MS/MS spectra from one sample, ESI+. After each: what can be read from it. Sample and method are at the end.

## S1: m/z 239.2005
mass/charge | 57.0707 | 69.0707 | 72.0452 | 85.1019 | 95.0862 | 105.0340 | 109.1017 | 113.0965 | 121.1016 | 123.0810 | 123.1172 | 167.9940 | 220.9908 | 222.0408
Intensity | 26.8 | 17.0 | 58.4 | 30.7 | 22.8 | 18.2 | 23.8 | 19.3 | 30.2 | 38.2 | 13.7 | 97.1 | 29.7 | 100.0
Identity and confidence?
C15H27O2+; most likely C15H26O2 as [M+H]+. No structure assigned. Retention 22.8 min.

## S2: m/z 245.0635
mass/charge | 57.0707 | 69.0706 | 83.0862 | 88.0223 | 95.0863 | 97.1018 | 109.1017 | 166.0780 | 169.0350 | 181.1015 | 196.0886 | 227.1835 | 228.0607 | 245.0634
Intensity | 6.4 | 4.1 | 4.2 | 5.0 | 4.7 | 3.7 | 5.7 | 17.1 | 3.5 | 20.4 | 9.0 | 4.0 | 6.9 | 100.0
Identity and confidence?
By mass alone: 57.0707 C4H9+. No confident formula. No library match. Retention 22.7 min.

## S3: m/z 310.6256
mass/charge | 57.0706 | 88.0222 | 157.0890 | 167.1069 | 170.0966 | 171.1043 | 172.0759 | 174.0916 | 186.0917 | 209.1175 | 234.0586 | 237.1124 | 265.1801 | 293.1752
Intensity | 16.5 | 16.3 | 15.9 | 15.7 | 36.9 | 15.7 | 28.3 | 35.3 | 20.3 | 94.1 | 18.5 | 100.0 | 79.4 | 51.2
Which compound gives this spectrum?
By mass alone: 57.0706 C4H9+. No confident formula. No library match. Retention 22.7 min.

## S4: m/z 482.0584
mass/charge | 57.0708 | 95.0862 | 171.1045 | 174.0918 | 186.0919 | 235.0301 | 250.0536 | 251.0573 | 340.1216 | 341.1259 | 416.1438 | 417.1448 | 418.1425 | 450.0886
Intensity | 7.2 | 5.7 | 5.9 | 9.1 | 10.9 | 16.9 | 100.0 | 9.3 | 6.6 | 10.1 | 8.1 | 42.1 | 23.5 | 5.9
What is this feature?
By mass alone: 95.0862 C7H11+, 57.0708 C4H9+. No confident formula. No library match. Retention 22.7 min.

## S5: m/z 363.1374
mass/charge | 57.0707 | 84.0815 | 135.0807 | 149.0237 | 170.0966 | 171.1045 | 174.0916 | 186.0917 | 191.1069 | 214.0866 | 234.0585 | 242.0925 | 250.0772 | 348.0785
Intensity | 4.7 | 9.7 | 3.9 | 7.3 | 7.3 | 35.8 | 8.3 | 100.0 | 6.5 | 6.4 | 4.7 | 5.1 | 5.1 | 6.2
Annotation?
C18H23N2O4S+; most likely C18H22N2O4S as [M+H]+. No structure assigned. Retention 22.7 min.
Annotated peaks: 234.0585 C12H12NO2S+ | 214.0866 C13H12NO2+ | 191.1069 C12H15O2+ | 186.0917 C12H12NO+ | 149.0237 C8H5O3+ | 84.0815 C5H10N+ | 57.0707 C4H9+

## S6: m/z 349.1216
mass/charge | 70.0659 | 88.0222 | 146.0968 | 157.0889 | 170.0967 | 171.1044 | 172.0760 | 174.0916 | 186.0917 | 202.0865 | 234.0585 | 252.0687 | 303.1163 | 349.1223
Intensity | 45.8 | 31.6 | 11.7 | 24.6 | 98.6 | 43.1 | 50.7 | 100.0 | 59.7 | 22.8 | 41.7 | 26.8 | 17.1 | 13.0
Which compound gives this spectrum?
[M+H]+ of C17H20N2O4S; a weak lead is CN(C)c1cccc2c(S(=O)(=O)N3CCCC3C(=O)O)cccc12 or something close to it. Class: Naphthalenes. Retention 22.7 min.
Ranked candidates for C17H20N2O4S [M+H]+: CN(C)c1cccc2c(S(=O)(=O)N3CCCC3C(=O)O)cccc12 (0.36) | not listed (0.64)
Annotated peaks: 349.1223 C17H21N2O4S+ precursor | 234.0585 C12H12NO2S+ | 202.0865 C12H12NO2+ | 186.0917 C12H12NO+ | 172.0760 C11H10NO+ | 157.0889 C11H11N+• | 146.0968 C10H12N+ | 88.0222 C3H6NS+ | 70.0659 C4H8N+

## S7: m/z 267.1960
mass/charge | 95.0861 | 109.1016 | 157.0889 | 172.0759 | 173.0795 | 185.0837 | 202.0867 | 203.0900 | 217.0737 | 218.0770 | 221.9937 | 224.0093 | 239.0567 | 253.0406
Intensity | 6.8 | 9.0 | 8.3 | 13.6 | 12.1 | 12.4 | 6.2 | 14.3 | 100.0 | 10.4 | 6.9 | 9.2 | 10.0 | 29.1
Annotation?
Best ion formula, uncertain: C16H27O3+. Some main peaks are unassigned, so the spectrum may be mixed. Retention 22.8 min.

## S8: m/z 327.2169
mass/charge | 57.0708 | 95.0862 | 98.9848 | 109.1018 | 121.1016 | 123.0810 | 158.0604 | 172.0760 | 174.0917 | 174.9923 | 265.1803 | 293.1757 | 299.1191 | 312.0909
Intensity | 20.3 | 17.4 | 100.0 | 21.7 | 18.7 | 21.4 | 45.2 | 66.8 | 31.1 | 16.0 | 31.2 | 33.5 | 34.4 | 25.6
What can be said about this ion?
By mass alone: 123.0810 C8H11O+, 121.1016 C9H13+, 109.1018 C8H13+, 95.0862 C7H11+, 57.0708 C4H9+. No confident formula. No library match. Retention 22.8 min.

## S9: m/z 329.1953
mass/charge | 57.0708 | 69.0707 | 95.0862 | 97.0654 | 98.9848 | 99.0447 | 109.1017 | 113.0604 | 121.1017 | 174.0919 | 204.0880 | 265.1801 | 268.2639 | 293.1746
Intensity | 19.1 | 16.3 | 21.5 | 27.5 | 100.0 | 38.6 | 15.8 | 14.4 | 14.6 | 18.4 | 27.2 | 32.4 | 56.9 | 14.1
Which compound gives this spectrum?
Losses from the precursor: 2 H2O to 293.1746, CH2O2 + H2O to 265.1801. By mass alone: 121.1017 C9H13+, 113.0604 C6H9O2+, 109.1017 C8H13+, 99.0447 C5H7O2+, 97.0654 C6H9O+, 95.0862 C7H11+, 69.0707 C5H9+, 57.0708 C4H9+. No confident formula. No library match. Retention 22.7 min.

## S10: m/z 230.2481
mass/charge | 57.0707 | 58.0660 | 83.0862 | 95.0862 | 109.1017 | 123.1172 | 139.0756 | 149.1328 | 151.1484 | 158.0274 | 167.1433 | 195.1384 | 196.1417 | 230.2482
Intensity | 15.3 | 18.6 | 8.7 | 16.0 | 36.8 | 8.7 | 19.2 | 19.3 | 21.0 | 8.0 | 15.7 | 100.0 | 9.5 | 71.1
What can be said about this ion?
C14H32NO+; most likely C14H31NO as [M+H]+. No structure assigned. Some main peaks are unassigned, so the spectrum may be mixed. Retention 22.8 min.

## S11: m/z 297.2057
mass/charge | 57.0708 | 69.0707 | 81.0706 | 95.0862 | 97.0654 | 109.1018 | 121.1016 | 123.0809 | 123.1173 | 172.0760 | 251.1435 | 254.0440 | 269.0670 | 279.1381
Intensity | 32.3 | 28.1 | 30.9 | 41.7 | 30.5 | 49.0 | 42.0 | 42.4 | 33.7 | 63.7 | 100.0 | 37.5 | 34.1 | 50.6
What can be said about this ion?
By mass alone: 123.1173 C9H15+, 123.0809 C8H11O+, 121.1016 C9H13+, 109.1018 C8H13+, 97.0654 C6H9O+, 95.0862 C7H11+, 81.0706 C6H9+, 69.0707 C5H9+, 57.0708 C4H9+. No confident formula. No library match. Retention 22.8 min.

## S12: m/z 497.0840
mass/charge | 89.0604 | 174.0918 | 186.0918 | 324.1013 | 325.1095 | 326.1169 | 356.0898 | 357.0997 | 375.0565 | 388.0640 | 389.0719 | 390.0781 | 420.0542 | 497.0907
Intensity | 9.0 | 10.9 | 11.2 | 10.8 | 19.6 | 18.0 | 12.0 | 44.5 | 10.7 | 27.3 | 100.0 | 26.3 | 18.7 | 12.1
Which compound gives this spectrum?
By mass alone: 89.0604 C4H9O2+. No confident formula. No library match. Retention 22.7 min.

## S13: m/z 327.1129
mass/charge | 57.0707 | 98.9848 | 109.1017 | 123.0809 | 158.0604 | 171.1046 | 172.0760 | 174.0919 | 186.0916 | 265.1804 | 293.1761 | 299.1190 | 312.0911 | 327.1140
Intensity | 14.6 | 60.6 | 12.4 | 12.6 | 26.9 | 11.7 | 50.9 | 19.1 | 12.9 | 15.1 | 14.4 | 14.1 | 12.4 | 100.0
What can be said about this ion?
Losses from the precursor: CO to 299.1190. By mass alone: 123.0809 C8H11O+, 109.1017 C8H13+, 57.0707 C4H9+. No confident formula. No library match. Retention 22.8 min.

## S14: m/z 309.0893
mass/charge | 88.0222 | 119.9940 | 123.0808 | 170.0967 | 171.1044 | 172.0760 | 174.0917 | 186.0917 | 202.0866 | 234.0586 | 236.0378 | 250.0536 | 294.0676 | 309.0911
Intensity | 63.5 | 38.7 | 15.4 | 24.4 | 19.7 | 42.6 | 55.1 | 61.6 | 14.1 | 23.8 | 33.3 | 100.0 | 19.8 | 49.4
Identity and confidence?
Losses from the precursor: C2H5NO2 to 234.0586. No confident formula. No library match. Retention 22.7 min.

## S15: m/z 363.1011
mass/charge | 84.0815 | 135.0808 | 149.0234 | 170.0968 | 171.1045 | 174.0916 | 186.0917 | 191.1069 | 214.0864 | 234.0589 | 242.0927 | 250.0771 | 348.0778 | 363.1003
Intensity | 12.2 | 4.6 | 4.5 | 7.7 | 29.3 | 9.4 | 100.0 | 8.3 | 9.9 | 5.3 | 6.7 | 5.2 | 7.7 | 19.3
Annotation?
Candidate ion formulas, none certain: C17H19N2O5S+ 0.63. If right, neutral C17H18N2O5S, [M+H]+. Assuming C17H19N2O5S+: fragments: 234.0589 C12H12NO2S+, 214.0864 C13H12NO2+, 191.1069 C12H15O2+, 186.0917 C12H12NO+, 149.0234 C8H5O3+, 135.0808 C9H11O+, 84.0815 C5H10N+. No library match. Retention 22.7 min.

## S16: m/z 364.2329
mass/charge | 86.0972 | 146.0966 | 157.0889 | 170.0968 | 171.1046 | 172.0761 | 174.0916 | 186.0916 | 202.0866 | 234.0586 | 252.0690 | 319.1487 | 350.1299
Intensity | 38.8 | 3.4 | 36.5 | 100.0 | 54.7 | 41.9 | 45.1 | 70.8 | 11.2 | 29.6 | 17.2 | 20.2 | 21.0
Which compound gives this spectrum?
Candidate ion formulas, none certain: C17H34NO7+ 0.66. Assuming C17H34NO7+: fragments: 186.0916 C12H12NO+, 172.0761 C11H10NO+. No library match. Retention 22.7 min.

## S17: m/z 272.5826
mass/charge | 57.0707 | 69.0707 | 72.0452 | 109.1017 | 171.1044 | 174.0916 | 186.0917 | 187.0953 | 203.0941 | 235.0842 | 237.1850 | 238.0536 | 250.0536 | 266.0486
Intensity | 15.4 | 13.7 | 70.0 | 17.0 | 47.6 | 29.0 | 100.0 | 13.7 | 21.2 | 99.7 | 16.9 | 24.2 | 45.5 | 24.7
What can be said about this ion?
By mass alone: 72.0452 C3H6NO+, 69.0707 C5H9+, 57.0707 C4H9+. No confident formula. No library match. Retention 22.7 min.

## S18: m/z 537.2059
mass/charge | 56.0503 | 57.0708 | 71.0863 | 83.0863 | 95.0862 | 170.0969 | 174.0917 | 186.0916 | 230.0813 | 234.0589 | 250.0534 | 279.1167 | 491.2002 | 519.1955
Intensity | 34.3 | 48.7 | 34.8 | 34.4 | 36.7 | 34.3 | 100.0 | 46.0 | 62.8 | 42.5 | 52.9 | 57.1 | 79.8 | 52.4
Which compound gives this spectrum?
Best ion formula, uncertain: C29H33N2O6S+. Retention 22.7 min.
Annotated peaks: 519.1955 C29H31N2O5S+ (H2O lost) | 279.1167 C14H19N2O2S+ | 234.0589 C12H12NO2S+ | 186.0916 C12H12NO+ | 95.0862 C7H11+ | 83.0863 C6H11+ | 71.0863 C5H11+ | 57.0708 C4H9+ | 56.0503 C3H6N+

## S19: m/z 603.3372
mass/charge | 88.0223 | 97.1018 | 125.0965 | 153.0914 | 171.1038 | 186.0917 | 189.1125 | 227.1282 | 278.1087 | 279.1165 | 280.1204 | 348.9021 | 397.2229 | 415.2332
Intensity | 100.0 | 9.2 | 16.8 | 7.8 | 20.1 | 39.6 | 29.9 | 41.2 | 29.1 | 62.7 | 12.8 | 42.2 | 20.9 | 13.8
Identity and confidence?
By mass alone: 125.0965 C8H13O+, 97.1018 C7H13+. No confident formula. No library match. Retention 22.8 min.

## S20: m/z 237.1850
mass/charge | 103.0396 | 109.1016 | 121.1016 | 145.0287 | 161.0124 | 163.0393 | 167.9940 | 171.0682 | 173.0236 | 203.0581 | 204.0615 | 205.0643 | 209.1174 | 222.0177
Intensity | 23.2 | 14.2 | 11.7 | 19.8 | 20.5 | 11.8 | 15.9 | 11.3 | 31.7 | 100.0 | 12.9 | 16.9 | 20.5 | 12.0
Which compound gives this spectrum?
The ion is C15H25O2+. Retention 22.7 min.

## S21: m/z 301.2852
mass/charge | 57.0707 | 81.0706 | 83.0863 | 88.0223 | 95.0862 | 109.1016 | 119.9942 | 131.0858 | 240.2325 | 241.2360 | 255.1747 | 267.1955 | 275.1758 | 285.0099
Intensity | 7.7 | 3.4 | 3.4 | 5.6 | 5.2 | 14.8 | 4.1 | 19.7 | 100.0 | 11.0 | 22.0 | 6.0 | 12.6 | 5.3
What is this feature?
C17H37N2O2+; most likely C17H36N2O2 as [M+H]+. No structure assigned. Retention 22.7 min.
Ranked candidates: lauramidopropyl dimethylamine oxide, CCCCCCCCCCCC(=O)NCCC[N+](C)(C)[O-] as [M+H]+ (0.30) | 3-(dodecanoylamino)propyl-hydroxy-dimethylazanium, CCCCCCCCCCCC(=O)NCCC[N+](C)(C)O as [M]+ (0.05) | N-[3-(1-hydroxyethylamino)propyl]dodecanamide, CCCCCCCCCCCC(=O)NCCCNC(C)O as [M+H]+ (0.03) | not listed (0.62)
Annotated peaks: 240.2325 C15H30NO+ (C2H7NO lost) | 131.0858 C10H11+ | 109.1016 C8H13+ | 95.0862 C7H11+ | 57.0707 C4H9+

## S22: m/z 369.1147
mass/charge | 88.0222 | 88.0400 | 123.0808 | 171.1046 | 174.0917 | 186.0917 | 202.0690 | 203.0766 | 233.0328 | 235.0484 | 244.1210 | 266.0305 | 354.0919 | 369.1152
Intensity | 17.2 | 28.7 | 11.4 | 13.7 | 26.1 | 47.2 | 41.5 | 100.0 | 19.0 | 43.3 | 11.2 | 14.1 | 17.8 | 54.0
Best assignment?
By mass alone: 123.0808 C8H11O+, 88.0400 C3H6NO2+. No confident formula. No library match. Retention 22.7 min.

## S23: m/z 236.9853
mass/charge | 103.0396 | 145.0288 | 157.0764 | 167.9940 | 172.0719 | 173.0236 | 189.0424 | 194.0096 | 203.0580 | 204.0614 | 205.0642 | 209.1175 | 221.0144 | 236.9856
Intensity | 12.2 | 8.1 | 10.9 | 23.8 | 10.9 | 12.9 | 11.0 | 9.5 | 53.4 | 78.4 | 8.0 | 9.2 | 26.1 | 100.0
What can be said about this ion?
No confident formula. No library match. Retention 22.7 min.

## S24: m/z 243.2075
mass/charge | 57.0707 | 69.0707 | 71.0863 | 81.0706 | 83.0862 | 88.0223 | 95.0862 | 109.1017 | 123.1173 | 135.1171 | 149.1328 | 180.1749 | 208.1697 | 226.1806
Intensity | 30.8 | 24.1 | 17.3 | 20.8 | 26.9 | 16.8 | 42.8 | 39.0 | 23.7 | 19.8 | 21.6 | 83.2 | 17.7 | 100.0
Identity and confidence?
Best ion formula, uncertain: C13H27N2O2+. The call may need more than this one scan. Retention 22.8 min.
Annotated peaks: 226.1806 C13H24NO2+ (NH3 lost) | 208.1697 C13H22NO+ (H2O + NH3 lost) | 180.1749 C12H22N+ (CH5NO2 lost) | 149.1328 C11H17+ (C2H10N2O2 lost) | 135.1171 C10H15+ | 123.1173 C9H15+ | 109.1017 C8H13+ | 95.0862 C7H11+ | 83.0862 C6H11+ | 81.0706 C6H9+ | 71.0863 C5H11+ | 69.0707 C5H9+ | 57.0707 C4H9+

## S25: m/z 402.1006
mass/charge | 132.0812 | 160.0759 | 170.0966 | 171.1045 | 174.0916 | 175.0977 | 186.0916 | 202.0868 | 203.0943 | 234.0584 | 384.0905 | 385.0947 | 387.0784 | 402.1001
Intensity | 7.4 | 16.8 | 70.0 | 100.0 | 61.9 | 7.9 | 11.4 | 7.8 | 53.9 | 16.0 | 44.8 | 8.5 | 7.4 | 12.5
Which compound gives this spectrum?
Best ion formula, uncertain: C20H20NO6S+. Retention 22.7 min.
Annotated peaks: 402.1001 C20H20NO6S+ precursor | 384.0905 C20H18NO5S+ (H2O lost) | 203.0943 C12H13NO2+• | 202.0868 C12H12NO2+ | 186.0916 C12H12NO+ | 160.0759 C10H10NO+ | 132.0812 C9H10N+

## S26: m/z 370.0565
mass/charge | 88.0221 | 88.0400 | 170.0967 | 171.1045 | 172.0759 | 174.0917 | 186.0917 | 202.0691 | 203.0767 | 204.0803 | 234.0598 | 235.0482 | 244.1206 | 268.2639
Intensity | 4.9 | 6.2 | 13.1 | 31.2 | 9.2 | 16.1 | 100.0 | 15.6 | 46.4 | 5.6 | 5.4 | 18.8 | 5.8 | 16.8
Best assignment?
By mass alone: 88.0400 C3H6NO2+. No confident formula. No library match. Retention 22.7 min.

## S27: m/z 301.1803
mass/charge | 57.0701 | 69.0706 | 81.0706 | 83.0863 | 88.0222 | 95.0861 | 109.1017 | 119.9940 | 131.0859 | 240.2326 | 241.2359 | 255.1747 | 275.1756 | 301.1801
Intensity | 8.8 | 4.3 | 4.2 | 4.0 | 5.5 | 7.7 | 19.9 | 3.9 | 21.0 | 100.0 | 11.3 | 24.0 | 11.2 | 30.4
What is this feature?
Losses from the precursor: CH2O2 to 255.1747. By mass alone: 131.0859 C10H11+, 109.1017 C8H13+, 95.0861 C7H11+, 57.0701 C4H9+. No confident formula. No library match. Retention 22.8 min.

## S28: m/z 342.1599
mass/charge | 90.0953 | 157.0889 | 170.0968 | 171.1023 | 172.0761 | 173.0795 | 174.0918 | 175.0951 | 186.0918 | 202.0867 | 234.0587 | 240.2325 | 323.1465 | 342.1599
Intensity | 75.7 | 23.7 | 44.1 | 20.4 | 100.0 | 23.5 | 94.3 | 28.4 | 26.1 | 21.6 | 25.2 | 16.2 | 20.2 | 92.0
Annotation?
No confident formula. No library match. Retention 22.8 min.

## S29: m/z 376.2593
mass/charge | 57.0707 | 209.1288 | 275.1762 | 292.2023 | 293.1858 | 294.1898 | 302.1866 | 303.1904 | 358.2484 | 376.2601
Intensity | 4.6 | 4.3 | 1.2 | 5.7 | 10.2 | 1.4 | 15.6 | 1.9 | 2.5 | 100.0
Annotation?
[M+H]+ of C21H33N3O3, probably CC(C)(C)C(=O)Nc1cc(NC(=O)C(C)(C)C)cc(NC(=O)C(C)(C)C)c1. Class: Benzene and substituted derivatives. Retention 22.8 min.
Ranked candidates for C21H33N3O3 [M+H]+: CC(C)(C)C(=O)Nc1cc(NC(=O)C(C)(C)C)cc(NC(=O)C(C)(C)C)c1 (0.76) | not listed (0.24)
Annotated peaks: 376.2601 C21H34N3O3+ precursor | 302.1866 C17H24N3O2+ (C4H10O lost) | 292.2023 C16H26N3O2+ (*Nc1cc(NC(=O)C(C)(C)C)cc(NC(=O)C(C)(C)C)c1) | 275.1762 C16H23N2O2+ (*c1cc(NC(=O)C(C)(C)C)cc(NC(=O)C(C)(C)C)c1) | 209.1288 C11H17N2O2+ | 57.0707 C4H9+ (*C(C)(C)C)

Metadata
Source given for the study: environmental samples
Study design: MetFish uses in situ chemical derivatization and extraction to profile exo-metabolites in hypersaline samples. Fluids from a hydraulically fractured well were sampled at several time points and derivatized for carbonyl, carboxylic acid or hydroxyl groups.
Method: amino acid targeted analysis
Material: fracking fluid
Study: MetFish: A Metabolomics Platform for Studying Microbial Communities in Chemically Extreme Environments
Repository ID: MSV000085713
